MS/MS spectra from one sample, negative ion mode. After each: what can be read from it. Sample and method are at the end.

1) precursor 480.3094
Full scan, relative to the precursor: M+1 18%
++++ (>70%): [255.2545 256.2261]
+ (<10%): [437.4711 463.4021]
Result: Tentative composition C23H47NO7P-. A better scan would help confirm this. Elutes at 87.3 min. Collision energy 35.

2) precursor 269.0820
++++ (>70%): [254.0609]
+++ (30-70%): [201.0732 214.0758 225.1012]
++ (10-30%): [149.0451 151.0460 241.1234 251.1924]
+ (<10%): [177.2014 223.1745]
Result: Tentative composition C16H13O4-. Some main peaks are unassigned, so the spectrum may be mixed. The spectrum may be mixed. Elutes at 87.3 min. Collision energy 35.

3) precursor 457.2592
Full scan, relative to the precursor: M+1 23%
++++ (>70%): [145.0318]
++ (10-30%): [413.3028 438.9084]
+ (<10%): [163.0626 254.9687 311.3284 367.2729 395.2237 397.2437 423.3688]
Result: Tentative composition C27H37O6-. Some main peaks are unassigned, so the spectrum may be mixed. Elutes at 87.4 min. Collision energy 35.

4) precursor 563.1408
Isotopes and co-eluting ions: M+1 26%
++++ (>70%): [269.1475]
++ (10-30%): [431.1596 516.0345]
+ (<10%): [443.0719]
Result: Tentative composition C26H27O14-. A better scan would help confirm this. Some main peaks are unassigned, so the spectrum may be mixed. Elutes at 87.4 min. Collision energy 35.

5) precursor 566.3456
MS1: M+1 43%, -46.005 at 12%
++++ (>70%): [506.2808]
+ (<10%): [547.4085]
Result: Tentative composition C27H53NO9P-. A better scan would help confirm this. Some main peaks are unassigned, so the spectrum may be mixed. Elutes at 87.5 min. Collision energy 35.

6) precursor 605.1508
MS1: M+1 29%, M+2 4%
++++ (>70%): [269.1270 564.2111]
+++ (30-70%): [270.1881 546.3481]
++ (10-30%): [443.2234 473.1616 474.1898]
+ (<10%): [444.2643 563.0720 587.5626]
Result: Tentative composition C28H29O15-. A better scan would help confirm this. Some main peaks are unassigned, so the spectrum may be mixed. Elutes at 87.5 min. Collision energy 35.

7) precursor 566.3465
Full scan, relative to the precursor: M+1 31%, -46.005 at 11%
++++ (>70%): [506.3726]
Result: Tentative composition C27H53NO9P-. A better scan would help confirm this. Elutes at 87.5 min. Collision energy 35.

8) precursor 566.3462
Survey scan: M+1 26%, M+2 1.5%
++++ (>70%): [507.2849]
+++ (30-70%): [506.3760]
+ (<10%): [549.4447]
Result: Tentative composition C27H53NO9P-. A better scan would help confirm this. Some main peaks are unassigned, so the spectrum may be mixed. Elutes at 87.6 min. Collision energy 35.

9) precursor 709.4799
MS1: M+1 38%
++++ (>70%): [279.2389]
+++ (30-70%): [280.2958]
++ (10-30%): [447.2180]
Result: Tentative composition C40H70O8P-. A better scan would help confirm this. Some main peaks are unassigned, so the spectrum may be mixed. Elutes at 87.6 min. Collision energy 35.

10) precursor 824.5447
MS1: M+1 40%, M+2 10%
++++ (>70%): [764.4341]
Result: Tentative composition C45H79NO10P-. Some main peaks are unassigned, so the spectrum may be mixed. Elutes at 87.7 min. Collision energy 35.

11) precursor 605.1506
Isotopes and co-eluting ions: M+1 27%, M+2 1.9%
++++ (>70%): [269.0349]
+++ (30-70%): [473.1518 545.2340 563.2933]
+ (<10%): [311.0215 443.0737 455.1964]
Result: The ion is C28H29O15-. A better scan would help confirm this. Some main peaks are unassigned, so the spectrum may be mixed. Elutes at 87.8 min. Collision energy 35.

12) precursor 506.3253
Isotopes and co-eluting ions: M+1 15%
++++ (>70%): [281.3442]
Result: Tentative composition C25H49NO7P-. This ion alone may not settle the call. Elutes at 87.8 min. Collision energy 35.

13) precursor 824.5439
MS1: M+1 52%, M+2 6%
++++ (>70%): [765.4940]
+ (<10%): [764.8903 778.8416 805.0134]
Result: Tentatively the lipid PC 36:5 (C44H78NO8P, [M+HCOO]-). Elutes at 87.8 min. Collision energy 35.
Annotated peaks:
765.4940 = C42H72NO9P-•

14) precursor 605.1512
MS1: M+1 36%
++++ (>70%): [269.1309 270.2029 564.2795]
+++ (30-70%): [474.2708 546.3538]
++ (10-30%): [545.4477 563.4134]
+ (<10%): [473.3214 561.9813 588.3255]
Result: The ion is C28H29O15-. A better scan would help confirm this. Some main peaks are unassigned, so the spectrum may be mixed. Elutes at 87.9 min. Collision energy 35.

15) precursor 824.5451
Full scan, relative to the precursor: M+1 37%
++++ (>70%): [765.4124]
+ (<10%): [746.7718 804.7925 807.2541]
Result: Tentative composition C45H79NO10P-. Some main peaks are unassigned, so the spectrum may be mixed. Elutes at 88.0 min. Collision energy 35.

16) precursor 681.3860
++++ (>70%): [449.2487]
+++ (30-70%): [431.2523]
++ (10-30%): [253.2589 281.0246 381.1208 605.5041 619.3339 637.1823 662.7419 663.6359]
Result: Tentative composition C36H57O12-. Some main peaks are unassigned, so the spectrum may be mixed. The spectrum may be mixed. Elutes at 88.0 min. Collision energy 35.

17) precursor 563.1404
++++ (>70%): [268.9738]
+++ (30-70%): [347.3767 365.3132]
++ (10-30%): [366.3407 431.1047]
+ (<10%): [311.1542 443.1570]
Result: Tentative composition C26H27O14-. A better scan would help confirm this. Some main peaks are unassigned, so the spectrum may be mixed. The spectrum may be mixed. Elutes at 88.1 min. Collision energy 35.

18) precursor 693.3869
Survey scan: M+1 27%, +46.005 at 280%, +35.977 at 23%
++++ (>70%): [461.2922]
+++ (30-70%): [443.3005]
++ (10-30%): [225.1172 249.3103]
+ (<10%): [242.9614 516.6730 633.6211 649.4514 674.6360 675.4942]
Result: Formula candidates: C34H61O12S- (score 0.13, explains 45%). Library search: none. Elutes at 88.1 min. Collision energy 35.

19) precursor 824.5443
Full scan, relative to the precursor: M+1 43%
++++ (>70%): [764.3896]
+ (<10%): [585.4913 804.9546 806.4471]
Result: Tentative composition C45H79NO10P-. Some main peaks are unassigned, so the spectrum may be mixed. Elutes at 88.3 min. Collision energy 35.

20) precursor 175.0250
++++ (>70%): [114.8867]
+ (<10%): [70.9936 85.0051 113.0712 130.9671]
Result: Reads as inorganic or metal-containing ion. A better scan would help confirm this. Elutes at 88.4 min. Collision energy 35.

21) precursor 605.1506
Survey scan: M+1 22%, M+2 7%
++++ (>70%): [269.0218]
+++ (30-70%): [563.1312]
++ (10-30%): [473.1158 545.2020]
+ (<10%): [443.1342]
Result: The ion is C28H29O15-. A better scan would help confirm this. Some main peaks are unassigned, so the spectrum may be mixed. Elutes at 88.4 min. Collision energy 35.

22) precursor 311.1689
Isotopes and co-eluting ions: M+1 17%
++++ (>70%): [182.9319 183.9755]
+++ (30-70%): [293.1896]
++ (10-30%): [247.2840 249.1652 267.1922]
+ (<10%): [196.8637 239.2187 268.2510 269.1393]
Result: Tentative composition C17H27O3S-. A better scan would help confirm this. Some main peaks are unassigned, so the spectrum may be mixed. Elutes at 88.5 min. Collision energy 35.

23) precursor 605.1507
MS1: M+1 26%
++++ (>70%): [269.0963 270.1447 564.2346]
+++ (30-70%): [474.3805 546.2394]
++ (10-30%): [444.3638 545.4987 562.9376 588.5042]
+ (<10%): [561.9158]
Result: Tentative composition C28H29O15-. Some main peaks are unassigned, so the spectrum may be mixed. Elutes at 88.5 min. Collision energy 35.

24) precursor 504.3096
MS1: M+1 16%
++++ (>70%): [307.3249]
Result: Tentatively the lipid LPE 20:2 (C25H48NO7P, [M-H]-). A better scan would help confirm this. Elutes at 88.6 min. Collision energy 35.

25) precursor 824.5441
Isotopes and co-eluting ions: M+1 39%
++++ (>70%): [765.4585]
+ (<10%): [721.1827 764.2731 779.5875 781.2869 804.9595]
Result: Tentative composition C45H79NO10P-. Elutes at 88.6 min. Collision energy 35.

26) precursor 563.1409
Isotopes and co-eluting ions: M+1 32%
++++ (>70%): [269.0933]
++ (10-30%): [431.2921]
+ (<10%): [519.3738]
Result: The ion is C26H27O14-. A better scan would help confirm this. Some main peaks are unassigned, so the spectrum may be mixed. Elutes at 88.7 min. Collision energy 35.

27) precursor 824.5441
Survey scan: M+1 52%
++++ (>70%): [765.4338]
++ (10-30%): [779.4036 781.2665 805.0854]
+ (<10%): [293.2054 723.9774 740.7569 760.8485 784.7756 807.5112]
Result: Tentative composition C45H79NO10P-. A better scan would help confirm this. Some main peaks are unassigned, so the spectrum may be mixed. Elutes at 88.7 min. Collision energy 35.

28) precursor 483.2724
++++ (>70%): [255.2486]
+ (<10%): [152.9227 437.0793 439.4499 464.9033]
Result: Tentative composition C22H44O9P-. A better scan would help confirm this. Some main peaks are unassigned, so the spectrum may be mixed. The spectrum may be mixed. Elutes at 88.8 min. Collision energy 35.

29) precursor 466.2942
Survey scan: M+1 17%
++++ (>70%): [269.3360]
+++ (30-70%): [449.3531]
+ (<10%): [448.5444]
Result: Tentative composition C22H45NO7P-. A better scan would help confirm this. Some main peaks are unassigned, so the spectrum may be mixed. Elutes at 88.8 min. Collision energy 35.

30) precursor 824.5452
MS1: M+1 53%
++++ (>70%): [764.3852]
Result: Tentative composition C45H79NO10P-. A better scan would help confirm this. Some main peaks are unassigned, so the spectrum may be mixed. Elutes at 88.9 min. Collision energy 35.

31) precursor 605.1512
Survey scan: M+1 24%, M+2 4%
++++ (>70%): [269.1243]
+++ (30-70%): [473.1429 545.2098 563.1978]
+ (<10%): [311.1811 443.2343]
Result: Tentative composition C28H29O15-. A better scan would help confirm this. Elutes at 89.0 min. Collision energy 35.

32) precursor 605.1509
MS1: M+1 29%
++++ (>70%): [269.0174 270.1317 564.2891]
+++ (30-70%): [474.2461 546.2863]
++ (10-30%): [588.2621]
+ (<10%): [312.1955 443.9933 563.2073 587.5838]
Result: Tentative composition C28H29O15-. A better scan would help confirm this. Elutes at 89.1 min. Collision energy 35.

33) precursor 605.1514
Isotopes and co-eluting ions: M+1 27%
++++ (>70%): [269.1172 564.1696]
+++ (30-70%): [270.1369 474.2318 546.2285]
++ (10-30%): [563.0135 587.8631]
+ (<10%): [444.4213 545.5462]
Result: Tentative composition C28H29O15-. Some main peaks are unassigned, so the spectrum may be mixed. Elutes at 89.1 min. Collision energy 35.

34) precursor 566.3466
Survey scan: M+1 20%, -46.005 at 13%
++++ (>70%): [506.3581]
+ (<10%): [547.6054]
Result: Tentative composition C27H53NO9P-. A better scan would help confirm this. Elutes at 89.2 min. Collision energy 35.

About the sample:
Listed for the study as a whole: Petroselinum crispum, blank sample
Mass spectrometer: LTQ-FT (Thermo Fisher Scientific)
Sample metadata: tissue: shoot; treatment: greenhouse grown; cultivar: Paramount
Title: LC-MS analysis of parsley
